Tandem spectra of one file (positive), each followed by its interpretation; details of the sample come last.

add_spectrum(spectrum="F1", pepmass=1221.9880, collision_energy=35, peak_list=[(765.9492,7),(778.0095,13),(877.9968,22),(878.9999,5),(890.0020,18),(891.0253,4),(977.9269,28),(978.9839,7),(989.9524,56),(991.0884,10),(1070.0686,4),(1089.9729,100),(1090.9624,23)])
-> Tentative composition C75H134N2O8P+. Eluted at 105.4 min.

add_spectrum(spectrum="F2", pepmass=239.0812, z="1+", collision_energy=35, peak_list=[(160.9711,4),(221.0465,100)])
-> Candidate ion formulas, none certain: C14H11N2O2+ 0.82. Top candidate: [M+H]+ of C14H10N2O2. Eluted at 105.3 min.

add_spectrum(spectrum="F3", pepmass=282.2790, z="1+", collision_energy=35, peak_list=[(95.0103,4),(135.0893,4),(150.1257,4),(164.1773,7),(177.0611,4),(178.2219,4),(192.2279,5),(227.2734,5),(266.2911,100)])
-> Tentative composition C18H36NO+. Much of the strong signal is not assigned to this ion. Eluted at 104.8 min.

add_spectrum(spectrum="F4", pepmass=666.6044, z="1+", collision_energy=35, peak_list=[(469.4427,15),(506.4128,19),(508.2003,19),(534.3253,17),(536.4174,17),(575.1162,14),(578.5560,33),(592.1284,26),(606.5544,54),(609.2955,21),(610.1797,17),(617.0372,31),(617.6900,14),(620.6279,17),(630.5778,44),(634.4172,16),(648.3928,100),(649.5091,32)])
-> Tentative composition C41H80NO5+. This scan alone may not settle the call. Much of the strong signal is not assigned to this ion. Eluted at 105.0 min.

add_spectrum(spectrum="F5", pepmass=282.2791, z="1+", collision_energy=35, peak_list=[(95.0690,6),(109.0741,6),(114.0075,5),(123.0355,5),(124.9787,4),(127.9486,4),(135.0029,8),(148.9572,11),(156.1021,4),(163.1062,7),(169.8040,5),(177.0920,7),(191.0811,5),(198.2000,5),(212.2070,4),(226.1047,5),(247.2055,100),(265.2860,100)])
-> Tentative composition C18H36NO+. This scan alone may not settle the call. Much of the strong signal is not assigned to this ion. Eluted at 104.7 min.

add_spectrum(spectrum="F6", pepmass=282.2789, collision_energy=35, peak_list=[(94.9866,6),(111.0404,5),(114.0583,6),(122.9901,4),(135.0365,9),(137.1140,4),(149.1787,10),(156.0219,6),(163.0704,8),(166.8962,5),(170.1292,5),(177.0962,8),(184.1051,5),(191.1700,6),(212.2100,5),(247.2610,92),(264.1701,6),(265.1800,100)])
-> Tentative composition C18H36NO+. Much of the strong signal is not assigned to this ion. Eluted at 104.6 min.

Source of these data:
Acquired on: LTQ-FT (Thermo Fisher Scientific)
Sample metadata: blank or medium control
Project: LC-MS analysis of parsley
